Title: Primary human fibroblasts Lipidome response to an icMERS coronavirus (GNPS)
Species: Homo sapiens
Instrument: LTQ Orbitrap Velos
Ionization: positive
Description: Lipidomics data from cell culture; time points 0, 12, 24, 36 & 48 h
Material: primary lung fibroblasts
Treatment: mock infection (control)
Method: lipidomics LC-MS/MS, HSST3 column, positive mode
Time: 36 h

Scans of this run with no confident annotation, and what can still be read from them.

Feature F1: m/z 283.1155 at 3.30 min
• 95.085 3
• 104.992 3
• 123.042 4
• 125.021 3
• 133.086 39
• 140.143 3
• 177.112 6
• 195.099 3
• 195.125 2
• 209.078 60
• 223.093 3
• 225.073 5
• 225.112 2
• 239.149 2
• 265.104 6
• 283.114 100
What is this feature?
C12H20NaO6+; most likely C12H20O6 as [M+Na]+. No structure assigned.
Chance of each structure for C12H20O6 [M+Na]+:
4% 1,2,3-tripropanoylglycerol, CCC(=O)OCC(COC(=O)CC)OC(=O)CC
4% CC1(C)OCC(C2OC3OC(C)(C)OC3C2O)O1
3% CC1(C)OCC(C2OC(O)C3OC(C)(C)OC32)O1
89% other
Annotated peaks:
95.085 C7H11+
123.042 C5H8NaO2+
125.021 C4H6NaO3+
133.086 C6H13O3+
177.112 C8H17O4+
195.099 C9H16NaO3+
209.078 C9H14NaO4+
223.093 C10H16NaO4+
225.073 C9H14NaO5+
265.104 C12H18NaO5+
283.114 precursor

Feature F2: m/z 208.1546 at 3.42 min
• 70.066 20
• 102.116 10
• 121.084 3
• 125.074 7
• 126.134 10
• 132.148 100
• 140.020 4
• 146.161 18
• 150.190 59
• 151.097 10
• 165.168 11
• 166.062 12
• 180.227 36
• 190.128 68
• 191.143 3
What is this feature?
Ion formula C9H22NO4+; adduct and structure open. This scan alone may not settle the call. Much of the strong signal is not assigned to this ion.

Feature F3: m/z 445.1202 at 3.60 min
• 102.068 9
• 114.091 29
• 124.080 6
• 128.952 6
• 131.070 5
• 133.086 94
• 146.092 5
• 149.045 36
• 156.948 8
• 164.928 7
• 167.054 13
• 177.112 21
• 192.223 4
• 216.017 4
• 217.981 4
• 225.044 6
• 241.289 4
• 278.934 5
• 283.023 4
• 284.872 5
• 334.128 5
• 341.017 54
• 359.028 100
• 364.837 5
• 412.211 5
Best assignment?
Likely siloxane background ion.

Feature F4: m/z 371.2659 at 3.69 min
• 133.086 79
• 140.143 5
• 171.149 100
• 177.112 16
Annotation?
Tentative formulas, best first: C18H35N4O4+ 0.17. By mass alone: 140.143 C9H18N+.

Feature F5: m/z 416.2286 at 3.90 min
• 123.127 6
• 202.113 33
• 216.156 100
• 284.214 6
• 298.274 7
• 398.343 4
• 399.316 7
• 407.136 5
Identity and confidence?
Ion formula C20H34NO8+; adduct and structure open. This scan alone may not settle the call. Much of the strong signal is not assigned to this ion.

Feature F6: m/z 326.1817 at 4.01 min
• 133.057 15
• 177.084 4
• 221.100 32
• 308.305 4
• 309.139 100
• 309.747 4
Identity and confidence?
Ion formula C13H28NO8+; adduct and structure open. This scan alone may not settle the call.

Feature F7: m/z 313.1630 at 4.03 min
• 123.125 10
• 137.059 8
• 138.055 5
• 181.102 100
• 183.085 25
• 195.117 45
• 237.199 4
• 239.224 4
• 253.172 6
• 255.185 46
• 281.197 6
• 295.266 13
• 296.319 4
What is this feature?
Tentative composition C14H26NaO6+. This scan alone may not settle the call. Much of the strong signal is not assigned to this ion.

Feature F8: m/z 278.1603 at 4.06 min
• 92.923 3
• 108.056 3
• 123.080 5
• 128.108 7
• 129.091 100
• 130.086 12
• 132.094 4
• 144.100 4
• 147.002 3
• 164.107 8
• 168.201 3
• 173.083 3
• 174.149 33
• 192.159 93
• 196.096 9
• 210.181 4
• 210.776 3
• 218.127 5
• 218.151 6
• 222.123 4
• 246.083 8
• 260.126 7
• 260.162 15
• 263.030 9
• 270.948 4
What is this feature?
Tentative composition C12H24NO6+. Another ion of the same compound would help confirm this.
Annotated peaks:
123.080 C8H11O+
128.108 C7H14NO+
129.091 C7H13O2+
130.086 C6H12NO2+
164.107 C10H14NO+
174.149 C9H20NO2+
192.159 C9H22NO3+
196.096 C10H14NO3+

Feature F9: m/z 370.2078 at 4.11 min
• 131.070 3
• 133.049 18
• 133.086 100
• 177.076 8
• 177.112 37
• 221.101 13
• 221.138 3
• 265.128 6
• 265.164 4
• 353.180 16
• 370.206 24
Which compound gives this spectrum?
Tentative formulas, best first: C15H32NO9+ 0.82. The first would be C15H28O9 as [M+NH4]+. If C15H32NO9+: fragment formulas: 353.180 C15H29O9+, 265.164 C12H25O6+, 265.128 C11H21O7+, 221.101 C9H17O6+, 177.112 C8H17O4+, 177.076 C7H13O5+, 133.086 C6H13O3+, 133.049 C5H9O4+. Neutral losses: NH3 to 353.180.

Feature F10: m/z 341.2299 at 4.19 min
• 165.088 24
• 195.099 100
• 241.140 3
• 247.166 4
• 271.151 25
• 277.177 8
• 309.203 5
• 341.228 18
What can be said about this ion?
No annotation.

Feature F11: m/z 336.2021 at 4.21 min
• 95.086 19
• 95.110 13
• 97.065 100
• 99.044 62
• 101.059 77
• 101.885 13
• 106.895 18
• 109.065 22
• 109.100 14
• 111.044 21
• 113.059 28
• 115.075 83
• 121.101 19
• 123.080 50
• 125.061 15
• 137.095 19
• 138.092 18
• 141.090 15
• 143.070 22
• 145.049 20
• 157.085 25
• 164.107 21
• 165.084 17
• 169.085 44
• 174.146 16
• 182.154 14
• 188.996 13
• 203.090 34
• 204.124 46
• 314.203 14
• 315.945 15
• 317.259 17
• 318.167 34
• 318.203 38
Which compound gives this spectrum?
Tentative composition C15H30NO7+. Another ion of the same compound would help confirm this.
Annotated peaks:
95.086 C7H11+
97.065 C6H9O+
99.044 C5H7O2+
101.059 C5H9O2+
109.065 C7H9O+
111.044 C6H7O2+
113.059 C6H9O2+
115.075 C6H11O2+
121.101 C9H13+
123.080 C8H11O+
138.092 C8H12NO+
141.090 C8H13O2+
143.070 C7H11O3+
145.049 C6H9O4+
157.085 C8H13O3+
164.107 C10H14NO+
169.085 C9H13O3+
182.154 C11H20NO+
203.090 C9H15O5+
204.124 C9H18NO4+

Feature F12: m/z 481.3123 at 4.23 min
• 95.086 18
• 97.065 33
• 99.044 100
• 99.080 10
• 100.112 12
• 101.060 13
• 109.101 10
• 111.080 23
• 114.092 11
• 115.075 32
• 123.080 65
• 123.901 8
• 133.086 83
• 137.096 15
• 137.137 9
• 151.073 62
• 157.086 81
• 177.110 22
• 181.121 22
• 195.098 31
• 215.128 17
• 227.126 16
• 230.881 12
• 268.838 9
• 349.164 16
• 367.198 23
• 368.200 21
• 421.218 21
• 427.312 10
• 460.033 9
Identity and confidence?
By mass alone: 114.092 C6H12NO+, 109.101 C8H13+, 100.112 C6H14N+, 95.086 C7H11+.

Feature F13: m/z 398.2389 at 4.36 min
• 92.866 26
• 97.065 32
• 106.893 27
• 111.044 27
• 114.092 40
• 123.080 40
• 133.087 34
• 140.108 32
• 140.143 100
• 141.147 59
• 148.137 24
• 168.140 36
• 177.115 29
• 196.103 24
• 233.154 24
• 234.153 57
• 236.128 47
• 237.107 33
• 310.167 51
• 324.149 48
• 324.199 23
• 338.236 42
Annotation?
Tentative composition C17H36NO9+. Another ion of the same compound would help confirm this.

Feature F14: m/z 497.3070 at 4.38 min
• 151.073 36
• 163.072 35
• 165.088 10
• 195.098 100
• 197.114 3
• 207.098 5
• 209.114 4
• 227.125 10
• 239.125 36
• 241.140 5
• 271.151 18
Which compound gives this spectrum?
Tentative formulas, best first: C25H46NaO8+ 0.20.

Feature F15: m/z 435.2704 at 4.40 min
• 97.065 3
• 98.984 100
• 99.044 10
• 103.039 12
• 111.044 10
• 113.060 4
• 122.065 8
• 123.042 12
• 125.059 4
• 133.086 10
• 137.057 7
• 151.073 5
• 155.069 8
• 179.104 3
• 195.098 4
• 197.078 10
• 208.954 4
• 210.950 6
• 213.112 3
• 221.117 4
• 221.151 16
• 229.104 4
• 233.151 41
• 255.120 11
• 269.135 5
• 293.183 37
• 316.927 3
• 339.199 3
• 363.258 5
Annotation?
By mass alone: 103.039 C4H7O3+, 99.044 C5H7O2+.
